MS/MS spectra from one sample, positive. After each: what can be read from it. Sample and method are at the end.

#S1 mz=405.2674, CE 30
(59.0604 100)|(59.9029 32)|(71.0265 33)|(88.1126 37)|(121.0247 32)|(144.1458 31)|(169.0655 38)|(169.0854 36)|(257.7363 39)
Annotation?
Ion formula probably C20H38NO7+. What was isolated is the M+1 isotope of that ion. Elutes at 5.8 min.

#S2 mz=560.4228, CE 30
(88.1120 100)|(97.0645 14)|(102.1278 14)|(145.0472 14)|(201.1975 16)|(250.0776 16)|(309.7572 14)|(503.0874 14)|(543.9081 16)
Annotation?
Fragments with one fitting formula: 102.1278 C6H16N+, 97.0645 C6H9O+, 88.1120 C5H14N+. Formula candidates: C34H59NO3P+ 0.14. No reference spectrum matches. The spectrum may be mixed. Elutes at 5.9 min.

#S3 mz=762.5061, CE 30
(84.6458 3)|(113.7075 3)|(146.9817 7)|(184.0732 100) [C5H15NO4P+]|(639.4406 9)
What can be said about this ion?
Ion formula probably C43H73NO8P+. Elutes at 6.0 min.

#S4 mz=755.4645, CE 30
(91.0543 49) [C7H7+]|(93.0699 48) [C7H9+]|(95.0852 53) [C7H11+]|(107.0857 71) [C8H11+]|(117.0700 49) [C9H9+]|(119.0860 58) [C9H11+]|(267.2109 93) [C20H27+]|(285.2208 100) [C20H29O+]|(359.2590 88)|(643.4716 87)
What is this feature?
Ion formula probably C42H69NaO8P+. This ion alone may not settle the call. Estimated probability 0.89. Elutes at 6.0 min.

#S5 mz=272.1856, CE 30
(63.0414 66)|(111.0447 96) [C6H7O2+]|(167.1068 100) [C10H15O2+]|(255.1251 83)
What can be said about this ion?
Ion formula probably C14H26NO4+. This scan alone may not settle the call. Estimated probability 0.88. The spectrum may be mixed. Elutes at 6.0 min.

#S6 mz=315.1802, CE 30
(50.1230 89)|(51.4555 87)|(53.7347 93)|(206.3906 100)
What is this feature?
Ion formula probably C16H27O6+. This ion alone may not settle the call. Some main peaks are unassigned, so the spectrum may be mixed. Elutes at 6.1 min.

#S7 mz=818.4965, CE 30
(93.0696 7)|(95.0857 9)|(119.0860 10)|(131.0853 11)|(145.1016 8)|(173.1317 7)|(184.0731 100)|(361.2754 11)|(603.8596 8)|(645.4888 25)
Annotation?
Fragments with one fitting formula: 173.1317 C13H17+, 131.0853 C10H11+, 95.0857 C7H11+, 93.0696 C7H9+. Formula: undetermined. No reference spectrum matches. Elutes at 6.4 min.

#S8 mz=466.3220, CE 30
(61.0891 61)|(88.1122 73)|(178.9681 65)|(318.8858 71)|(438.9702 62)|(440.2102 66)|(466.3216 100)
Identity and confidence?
Ion formula probably C25H46NaO6+. What was isolated is the M+1 isotope of that ion. The spectrum may be mixed. Elutes at 6.4 min.

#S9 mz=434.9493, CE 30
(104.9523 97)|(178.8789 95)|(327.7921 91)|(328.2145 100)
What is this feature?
Reads as inorganic or metal-containing ion. Estimated probability 0.65. Elutes at 6.6 min.

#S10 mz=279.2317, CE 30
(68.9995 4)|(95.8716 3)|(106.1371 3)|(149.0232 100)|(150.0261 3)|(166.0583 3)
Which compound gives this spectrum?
Ion formula probably C18H31O2+. This ion alone may not settle the call. Some main peaks are unassigned, so the spectrum may be mixed. The spectrum may be mixed. Elutes at 6.7 min.

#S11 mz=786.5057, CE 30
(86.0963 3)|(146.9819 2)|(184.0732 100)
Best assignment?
Ion formula probably C43H74NNaO8P+. Likely class: Glycerophospholipids. Estimated probability 0.71. The spectrum may be mixed. Elutes at 6.7 min.

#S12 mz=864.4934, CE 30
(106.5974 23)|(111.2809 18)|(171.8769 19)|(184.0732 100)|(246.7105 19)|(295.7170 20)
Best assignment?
Probably PC 40:10, C48H76NO8P, as [M+K]+. This ion alone may not settle the call. Estimated probability 0.90. Elutes at 6.8 min.

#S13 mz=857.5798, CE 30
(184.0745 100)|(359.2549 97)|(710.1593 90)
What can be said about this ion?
Tentatively the lipid PE 44:10 (C49H78NO8P, [M+NH4]+). Elutes at 6.9 min.

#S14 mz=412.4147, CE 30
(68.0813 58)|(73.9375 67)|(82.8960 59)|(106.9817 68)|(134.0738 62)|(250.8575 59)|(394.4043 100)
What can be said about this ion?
Ion formula probably C26H54NO2+. Some main peaks are unassigned, so the spectrum may be mixed. Elutes at 6.9 min.

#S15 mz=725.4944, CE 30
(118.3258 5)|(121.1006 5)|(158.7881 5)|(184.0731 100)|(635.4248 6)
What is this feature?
Ion formula probably C38H72NNaO8P+. What was isolated is the M+1 isotope of that ion. Estimated probability 0.67. Elutes at 6.9 min.

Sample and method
Sample origin: Caenorhabditis elegans
Acquired on: Thermo Orbitrap ID-X Tribrid
Study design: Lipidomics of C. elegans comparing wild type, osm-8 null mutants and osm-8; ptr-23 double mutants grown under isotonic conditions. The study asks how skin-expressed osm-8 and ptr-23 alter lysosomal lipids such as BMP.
Genotype: wild type
Time: day 1 adult
Method: positive mode lipidomics, C18
Material: whole worms (day 1 adults)
Medium: NGM plates with OP50, 51 mM NaCl
Data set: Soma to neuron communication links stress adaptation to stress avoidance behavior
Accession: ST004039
